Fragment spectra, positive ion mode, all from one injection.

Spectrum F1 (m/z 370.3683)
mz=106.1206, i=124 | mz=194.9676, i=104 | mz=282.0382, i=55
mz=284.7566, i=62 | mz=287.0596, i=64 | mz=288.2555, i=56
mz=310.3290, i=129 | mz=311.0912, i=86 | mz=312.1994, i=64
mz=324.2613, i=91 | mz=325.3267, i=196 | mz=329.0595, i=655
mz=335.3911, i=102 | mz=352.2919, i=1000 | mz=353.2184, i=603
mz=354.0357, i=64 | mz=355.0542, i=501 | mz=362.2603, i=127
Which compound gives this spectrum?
Tentative composition C23H48NO2+. This scan alone may not settle the call. Much of the strong signal is not assigned to this ion. It comes off at 23.8 min.

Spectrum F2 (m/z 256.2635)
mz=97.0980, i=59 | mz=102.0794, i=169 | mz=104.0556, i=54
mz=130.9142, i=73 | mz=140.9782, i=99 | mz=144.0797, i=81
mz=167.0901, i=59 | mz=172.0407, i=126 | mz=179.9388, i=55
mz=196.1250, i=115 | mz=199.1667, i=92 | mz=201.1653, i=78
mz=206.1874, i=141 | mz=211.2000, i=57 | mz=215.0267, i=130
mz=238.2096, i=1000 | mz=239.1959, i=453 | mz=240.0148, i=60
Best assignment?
Tentative composition C16H34NO+. This scan alone may not settle the call. It comes off at 24.0 min.

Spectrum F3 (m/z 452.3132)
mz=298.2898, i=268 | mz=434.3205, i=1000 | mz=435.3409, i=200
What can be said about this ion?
The ion is C22H47NO6P+. This scan alone may not settle the call. Much of the strong signal is not assigned to this ion. It comes off at 24.1 min.

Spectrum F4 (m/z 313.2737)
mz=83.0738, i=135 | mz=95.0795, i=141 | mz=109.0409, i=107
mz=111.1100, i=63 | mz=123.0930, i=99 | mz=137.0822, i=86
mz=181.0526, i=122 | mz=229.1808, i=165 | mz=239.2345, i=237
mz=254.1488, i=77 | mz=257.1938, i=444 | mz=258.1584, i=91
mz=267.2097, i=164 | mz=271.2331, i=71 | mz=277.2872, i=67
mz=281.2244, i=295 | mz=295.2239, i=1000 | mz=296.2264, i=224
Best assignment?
The ion is C19H37O3+. This scan alone may not settle the call. Much of the strong signal is not assigned to this ion. It comes off at 24.1 min.

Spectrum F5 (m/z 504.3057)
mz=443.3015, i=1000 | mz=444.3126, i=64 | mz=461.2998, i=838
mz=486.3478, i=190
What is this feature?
Likely the lipid LPE 18:0 (C23H48NO7P, [M+Na]+). This scan alone may not settle the call. Estimated probability 0.89. It comes off at 24.1 min.
Peaks: 461.2998: C22H47NaO6P+ (loss of HNCO)

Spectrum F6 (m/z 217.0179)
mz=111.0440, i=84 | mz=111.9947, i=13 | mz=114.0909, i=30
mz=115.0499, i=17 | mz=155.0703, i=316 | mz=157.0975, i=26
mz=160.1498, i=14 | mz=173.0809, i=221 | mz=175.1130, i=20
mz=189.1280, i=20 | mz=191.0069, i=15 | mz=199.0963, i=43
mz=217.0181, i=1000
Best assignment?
Low-mass fragments fit 111.0440 C6H7O2+. It comes off at 24.2 min.

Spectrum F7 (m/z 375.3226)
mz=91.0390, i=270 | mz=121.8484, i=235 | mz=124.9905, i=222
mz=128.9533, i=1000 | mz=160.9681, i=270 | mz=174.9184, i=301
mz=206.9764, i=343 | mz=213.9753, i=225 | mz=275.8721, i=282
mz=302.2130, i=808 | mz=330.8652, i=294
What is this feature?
The ion is C23H44NaO2+. Another ion of the same compound would help confirm this. Much of the strong signal is not assigned to this ion. It comes off at 24.2 min.

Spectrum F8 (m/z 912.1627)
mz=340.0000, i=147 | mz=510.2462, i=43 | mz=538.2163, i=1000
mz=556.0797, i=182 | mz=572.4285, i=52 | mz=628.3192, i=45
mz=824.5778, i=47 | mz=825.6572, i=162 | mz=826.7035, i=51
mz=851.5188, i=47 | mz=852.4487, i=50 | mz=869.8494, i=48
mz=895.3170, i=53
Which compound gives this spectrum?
[M+H]+ of C27H44N7O20P3S; best candidate, uncertain: 3-Hydroxy-3-methylglutaryl-CoA, CC(O)(CC(=O)O)CC(=O)SCCNC(=O)CCNC(=O)C(O)C(C)(C)COP(=O)(O)OP(=O)(O)OCC1OC(n2cnc3c(N)ncnc32)C(O)C1OP(=O)(O)O. Estimated probability 0.56. It comes off at 24.3 min.
Structure candidates for C27H44N7O20P3S [M+H]+, most likely first: 3-Hydroxy-3-methylglutaryl-CoA, CC(O)(CC(=O)O)CC(=O)SCCNC(=O)CCNC(=O)C(O)C(C)(C)COP(=O)(O)OP(=O)(O)OCC1OC(n2cnc3c(N)ncnc32)C(O)C1OP(=O)(O)O 56%; 3-Hydroxyadipyl-CoA, CC(C)(COP(=O)(O)OP(=O)(O)OCC1OC(n2cnc3c(N)ncnc32)C(O)C1OP(=O)(O)O)C(O)C(=O)NCCC(=O)NCCSC(=O)CC(O)CCC(=O)O 9%; 2-hydroxyadipoyl-CoA, CC(C)(COP(=O)(O)OP(=O)(O)OCC1OC(n2cnc3c(N)ncnc32)C(O)C1OP(=O)(O)O)C(O)C(=O)NCCC(=O)NCCSC(=O)C(O)CCCC(=O)O 4%; CC(O)(CCC(=O)SCCNC(=O)CCNC(=O)C(O)C(C)(C)COP(=O)(O)OP(=O)(O)OCC1OC(n2cnc3c(N)ncnc32)C(O)C1OP(=O)(O)O)C(=O)O 4%; none of these 27%

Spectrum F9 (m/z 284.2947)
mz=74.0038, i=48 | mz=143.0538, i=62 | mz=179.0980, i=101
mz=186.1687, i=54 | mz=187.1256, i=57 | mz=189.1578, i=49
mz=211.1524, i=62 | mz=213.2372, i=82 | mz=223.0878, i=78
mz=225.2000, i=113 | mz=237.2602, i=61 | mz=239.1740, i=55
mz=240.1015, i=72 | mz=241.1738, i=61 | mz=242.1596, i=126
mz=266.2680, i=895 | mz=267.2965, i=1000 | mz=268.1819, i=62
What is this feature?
Tentative composition C18H38NO+. It comes off at 24.5 min.

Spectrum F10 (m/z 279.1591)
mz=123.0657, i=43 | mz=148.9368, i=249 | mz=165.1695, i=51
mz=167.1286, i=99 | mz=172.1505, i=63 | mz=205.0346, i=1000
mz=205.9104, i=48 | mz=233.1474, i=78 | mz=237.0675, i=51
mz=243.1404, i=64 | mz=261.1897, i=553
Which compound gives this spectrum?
The ion is C16H23O4+. This scan alone may not settle the call. Much of the strong signal is not assigned to this ion. It comes off at 24.6 min.

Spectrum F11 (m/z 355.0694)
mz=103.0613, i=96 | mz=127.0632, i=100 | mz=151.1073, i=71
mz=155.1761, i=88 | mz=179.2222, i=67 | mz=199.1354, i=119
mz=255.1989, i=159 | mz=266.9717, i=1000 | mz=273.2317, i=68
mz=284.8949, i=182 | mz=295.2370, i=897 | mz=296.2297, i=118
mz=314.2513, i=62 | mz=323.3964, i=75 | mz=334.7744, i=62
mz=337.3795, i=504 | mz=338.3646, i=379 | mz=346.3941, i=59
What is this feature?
Likely siloxane background ion. This scan alone may not settle the call. Estimated probability 0.93. It comes off at 24.7 min.

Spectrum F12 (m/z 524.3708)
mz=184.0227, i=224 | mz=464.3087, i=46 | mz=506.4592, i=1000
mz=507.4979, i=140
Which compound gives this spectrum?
Tentative composition C26H55NO7P+. This scan alone may not settle the call. Much of the strong signal is not assigned to this ion. It comes off at 24.7 min.

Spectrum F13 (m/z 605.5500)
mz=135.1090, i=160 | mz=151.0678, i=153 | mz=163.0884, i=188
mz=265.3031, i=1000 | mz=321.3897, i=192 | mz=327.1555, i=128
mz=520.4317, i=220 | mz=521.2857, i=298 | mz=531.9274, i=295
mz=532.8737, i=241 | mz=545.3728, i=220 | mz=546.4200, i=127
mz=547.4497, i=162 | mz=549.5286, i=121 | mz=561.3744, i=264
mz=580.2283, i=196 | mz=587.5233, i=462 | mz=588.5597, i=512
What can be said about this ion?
The ion is C39H73O4+. This scan alone may not settle the call. It comes off at 24.7 min.

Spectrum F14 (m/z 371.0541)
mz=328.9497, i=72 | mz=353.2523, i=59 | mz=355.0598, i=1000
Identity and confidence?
Likely siloxane background ion. This scan alone may not settle the call. Estimated probability 0.93. It comes off at 24.8 min.

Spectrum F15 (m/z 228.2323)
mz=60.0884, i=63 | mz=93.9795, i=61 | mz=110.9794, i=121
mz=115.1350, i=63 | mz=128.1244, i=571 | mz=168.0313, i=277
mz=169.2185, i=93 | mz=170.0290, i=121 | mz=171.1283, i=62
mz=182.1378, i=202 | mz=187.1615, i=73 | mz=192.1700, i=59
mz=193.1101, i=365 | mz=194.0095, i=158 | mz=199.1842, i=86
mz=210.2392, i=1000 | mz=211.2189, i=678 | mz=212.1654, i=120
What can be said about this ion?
Tentative composition C14H30NO+. This scan alone may not settle the call. It comes off at 24.9 min.

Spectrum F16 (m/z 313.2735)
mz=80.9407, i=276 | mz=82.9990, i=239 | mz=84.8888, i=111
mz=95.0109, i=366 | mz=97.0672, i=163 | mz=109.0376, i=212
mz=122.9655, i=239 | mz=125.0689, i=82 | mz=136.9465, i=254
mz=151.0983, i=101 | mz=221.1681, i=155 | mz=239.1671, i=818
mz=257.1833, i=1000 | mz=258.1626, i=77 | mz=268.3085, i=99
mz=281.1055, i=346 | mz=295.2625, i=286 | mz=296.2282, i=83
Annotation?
Tentative composition C19H37O3+. It comes off at 25.0 min.

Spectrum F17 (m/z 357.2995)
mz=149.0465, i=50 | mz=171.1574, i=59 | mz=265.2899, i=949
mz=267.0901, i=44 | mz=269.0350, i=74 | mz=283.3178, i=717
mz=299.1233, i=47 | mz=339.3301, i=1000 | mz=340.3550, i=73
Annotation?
Tentative composition C21H41O4+. Much of the strong signal is not assigned to this ion. It comes off at 25.1 min.

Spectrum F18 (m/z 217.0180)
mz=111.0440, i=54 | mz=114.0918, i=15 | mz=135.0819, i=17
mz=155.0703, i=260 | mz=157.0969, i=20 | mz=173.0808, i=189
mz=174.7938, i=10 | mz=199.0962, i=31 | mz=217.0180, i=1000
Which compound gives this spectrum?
Low-mass fragments fit 111.0440 C6H7O2+. It comes off at 25.2 min.

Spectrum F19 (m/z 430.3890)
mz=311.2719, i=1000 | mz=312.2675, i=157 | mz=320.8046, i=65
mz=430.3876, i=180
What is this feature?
Tentative composition C25H52NO4+. This scan alone may not settle the call. Much of the strong signal is not assigned to this ion. It comes off at 25.2 min.

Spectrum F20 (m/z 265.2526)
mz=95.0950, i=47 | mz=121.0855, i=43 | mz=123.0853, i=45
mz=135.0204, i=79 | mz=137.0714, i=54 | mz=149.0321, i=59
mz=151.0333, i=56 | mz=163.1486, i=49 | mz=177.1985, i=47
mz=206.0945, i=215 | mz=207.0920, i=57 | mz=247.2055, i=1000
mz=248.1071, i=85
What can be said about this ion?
The ion is C18H33O+. This scan alone may not settle the call. Much of the strong signal is not assigned to this ion. It comes off at 25.3 min.

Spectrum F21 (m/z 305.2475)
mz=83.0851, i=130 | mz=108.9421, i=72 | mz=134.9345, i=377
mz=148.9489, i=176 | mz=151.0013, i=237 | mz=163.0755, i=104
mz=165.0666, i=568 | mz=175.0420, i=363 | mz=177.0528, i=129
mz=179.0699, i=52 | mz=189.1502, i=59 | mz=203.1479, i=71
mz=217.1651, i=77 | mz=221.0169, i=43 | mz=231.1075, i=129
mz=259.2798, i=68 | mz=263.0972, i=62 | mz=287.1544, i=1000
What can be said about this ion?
The ion is C20H33O2+. This scan alone may not settle the call. Much of the strong signal is not assigned to this ion. It comes off at 25.3 min.

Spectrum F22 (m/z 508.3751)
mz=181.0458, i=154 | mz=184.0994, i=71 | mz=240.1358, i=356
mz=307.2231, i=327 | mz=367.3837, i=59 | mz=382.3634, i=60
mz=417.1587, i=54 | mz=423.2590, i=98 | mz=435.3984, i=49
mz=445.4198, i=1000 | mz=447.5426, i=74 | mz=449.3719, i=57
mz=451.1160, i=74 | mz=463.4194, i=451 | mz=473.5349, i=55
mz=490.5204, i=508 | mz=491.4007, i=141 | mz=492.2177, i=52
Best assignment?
Tentative composition C26H55NO6P+. It comes off at 25.5 min.

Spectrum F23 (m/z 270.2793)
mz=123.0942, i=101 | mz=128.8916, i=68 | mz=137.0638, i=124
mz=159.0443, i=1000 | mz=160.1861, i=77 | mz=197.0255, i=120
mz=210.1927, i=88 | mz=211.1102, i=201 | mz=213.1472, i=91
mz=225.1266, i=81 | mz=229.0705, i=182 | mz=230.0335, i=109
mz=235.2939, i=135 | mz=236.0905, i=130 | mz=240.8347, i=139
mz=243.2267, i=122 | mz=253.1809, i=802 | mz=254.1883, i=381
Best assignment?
Tentative composition C17H36NO+. This scan alone may not settle the call. Much of the strong signal is not assigned to this ion. It comes off at 25.5 min.

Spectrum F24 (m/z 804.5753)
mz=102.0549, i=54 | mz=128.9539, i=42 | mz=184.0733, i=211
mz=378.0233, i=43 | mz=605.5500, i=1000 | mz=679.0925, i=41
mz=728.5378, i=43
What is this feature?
Ion C43H83NO10P+, likely [M+H]+ of C43H82NO10P; structure open. Estimated probability 0.95. It comes off at 25.5 min.
Structure candidates for C43H82NO10P [M+H]+, most likely first: CCCCCCCCC=CCCCCCCCC(=O)OC(COC(=O)CCCCCCCCCCCCCCCCC)COP(=O)(O)OCCNCC(=O)O 30%; PT(18:0/18:1(9Z)), CCCCCCCCC=CCCCCCCCC(=O)OC(COC(=O)CCCCCCCCCCCCCCCCC)COP(=O)(O)OC(C)C(N)C(=O)O 11%; CCCCCCCCC=CCCCCCCCC(=O)OC(COC(=O)CCCCCCCCCCCCCCCCC)COP(=O)(O)OCC(NC)C(=O)O 6%; none of these 53%
Peaks: 605.5500: C39H73O4+ (loss of C4H10NO6P); 184.0733: C5H15NO4P+; 102.0549: C4H8NO2+

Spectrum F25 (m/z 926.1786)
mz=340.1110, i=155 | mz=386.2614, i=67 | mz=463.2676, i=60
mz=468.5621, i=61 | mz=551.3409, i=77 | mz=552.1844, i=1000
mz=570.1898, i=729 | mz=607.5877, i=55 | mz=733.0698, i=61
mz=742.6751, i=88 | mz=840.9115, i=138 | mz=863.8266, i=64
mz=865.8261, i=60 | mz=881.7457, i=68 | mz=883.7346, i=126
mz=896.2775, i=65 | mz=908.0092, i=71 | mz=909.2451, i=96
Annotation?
Tentative composition C28H47N7O20P3S+. Estimated probability 0.59. It comes off at 25.6 min.

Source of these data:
Organism: Homo sapiens
MS platform: LTQ Orbitrap Velos
Sample: material: Calu-3 2B4 cells; time: 0 hours; method: lipidomics, positive mode; treatment: MERS-CoV delta35 mutant infection
Dataset: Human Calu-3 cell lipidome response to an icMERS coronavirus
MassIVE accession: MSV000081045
